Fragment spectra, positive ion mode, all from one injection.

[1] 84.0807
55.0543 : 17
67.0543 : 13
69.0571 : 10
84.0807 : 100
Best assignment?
C5H10N+; most likely C5H9N as [M+H]+. No structure assigned. Elutes at 387 s.
Assigned peaks: 84.0807 C5H10N+ precursor | 67.0543 C5H7+ | 55.0543 C4H7+
Ranked candidates for C5H9N [M+H]+: 3,3-dimethylcyclopropen-1-amine, CC1(C)C=C1N, p=27% | 1-Piperideine, C1=NCCCC1, p=10% | 2-methyl-5-azabicyclo[2.1.0]pentane, CC1CC2NC12, p=9% | 1,2,3,6-Tetrahydropyridine, C1=CCNCC1, p=6% | 2,3-Dihydro-3-methyl-1H-pyrrole, CC1C=CNC1, p=6% | something else, p=42%

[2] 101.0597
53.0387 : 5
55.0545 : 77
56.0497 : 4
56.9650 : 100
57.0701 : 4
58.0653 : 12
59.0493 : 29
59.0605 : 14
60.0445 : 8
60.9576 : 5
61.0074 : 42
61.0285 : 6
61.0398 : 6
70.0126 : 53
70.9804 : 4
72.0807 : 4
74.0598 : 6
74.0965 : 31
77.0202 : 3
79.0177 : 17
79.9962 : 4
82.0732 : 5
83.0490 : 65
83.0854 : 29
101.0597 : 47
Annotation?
Ion formula C5H9O2+; adduct and structure open. Possibly formed in the source. Elutes at 387 s.

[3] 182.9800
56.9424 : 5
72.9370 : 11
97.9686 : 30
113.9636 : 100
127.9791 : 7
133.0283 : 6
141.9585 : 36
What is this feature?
Likely inorganic or metal-containing ion. Elutes at 385 s.

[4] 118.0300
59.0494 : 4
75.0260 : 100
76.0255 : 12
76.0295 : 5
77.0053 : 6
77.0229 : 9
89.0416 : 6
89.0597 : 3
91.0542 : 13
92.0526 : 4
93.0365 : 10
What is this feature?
Ion formula probably C4H8NOS+. Elutes at 386 s.
Assigned peaks: 77.0053 C2H5OS+ | 75.0260 C3H7S+ | 59.0494 C3H7O+

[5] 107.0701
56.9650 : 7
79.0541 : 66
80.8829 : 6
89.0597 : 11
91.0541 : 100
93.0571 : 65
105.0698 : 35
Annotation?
Ion formula C4H11O3+; adduct and structure open. Some main peaks are unassigned, so the spectrum may be mixed. Elutes at 385 s.

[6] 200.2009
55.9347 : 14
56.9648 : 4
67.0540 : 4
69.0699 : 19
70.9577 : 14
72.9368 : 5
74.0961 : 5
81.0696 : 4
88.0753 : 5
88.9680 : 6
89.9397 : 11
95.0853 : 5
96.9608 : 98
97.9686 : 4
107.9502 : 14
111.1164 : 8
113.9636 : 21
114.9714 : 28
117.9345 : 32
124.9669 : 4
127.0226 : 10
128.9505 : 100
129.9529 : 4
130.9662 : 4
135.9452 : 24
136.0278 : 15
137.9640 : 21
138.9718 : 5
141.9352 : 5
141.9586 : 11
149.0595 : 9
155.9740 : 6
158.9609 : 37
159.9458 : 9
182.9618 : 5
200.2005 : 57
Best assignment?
Ion formula probably C12H26NO+. The call may need more than this one scan. Some main peaks are unassigned, so the spectrum may be mixed. Elutes at 387 s.

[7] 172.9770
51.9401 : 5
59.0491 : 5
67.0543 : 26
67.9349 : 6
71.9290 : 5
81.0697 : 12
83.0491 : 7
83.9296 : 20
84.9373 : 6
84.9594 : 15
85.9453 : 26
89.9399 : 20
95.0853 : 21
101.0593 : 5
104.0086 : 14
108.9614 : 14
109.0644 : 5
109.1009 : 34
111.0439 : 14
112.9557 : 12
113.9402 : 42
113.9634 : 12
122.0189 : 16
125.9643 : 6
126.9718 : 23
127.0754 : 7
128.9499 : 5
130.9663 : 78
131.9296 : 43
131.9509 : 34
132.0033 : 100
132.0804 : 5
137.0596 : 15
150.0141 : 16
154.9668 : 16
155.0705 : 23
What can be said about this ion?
Reads as iron adduct ion (FeC4H7NO3+). Elutes at 384 s.

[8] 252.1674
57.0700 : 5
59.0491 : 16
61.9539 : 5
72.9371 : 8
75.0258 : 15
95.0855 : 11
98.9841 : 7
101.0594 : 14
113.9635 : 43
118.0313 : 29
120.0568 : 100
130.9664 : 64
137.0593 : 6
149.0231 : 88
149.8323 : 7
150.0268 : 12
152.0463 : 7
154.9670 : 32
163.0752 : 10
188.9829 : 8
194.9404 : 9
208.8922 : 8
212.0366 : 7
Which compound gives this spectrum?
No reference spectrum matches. No confident formula. Fragments with one fitting formula: 95.0855 C7H11+, 59.0491 C3H7O+, 57.0700 C4H9+. Elutes at 388 s.

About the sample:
The study covers: Bacteria, Fungi
Instrument: Q Exactive Plus
Preparation in this study: Wood shavings (20 mg) extracted in 50/50 methanol/water overnight; swabs extracted in ethanol; dried and reconstituted in 5% acetonitrile/water with 0.1% formic acid; reverse phase LC-MS/MS on Q Exactive Plus.
This injection: method: reverse phase LC-MS/MS, Q Exactive Plus; material: wood shavings extract; extract: 50% methanol soak
Study: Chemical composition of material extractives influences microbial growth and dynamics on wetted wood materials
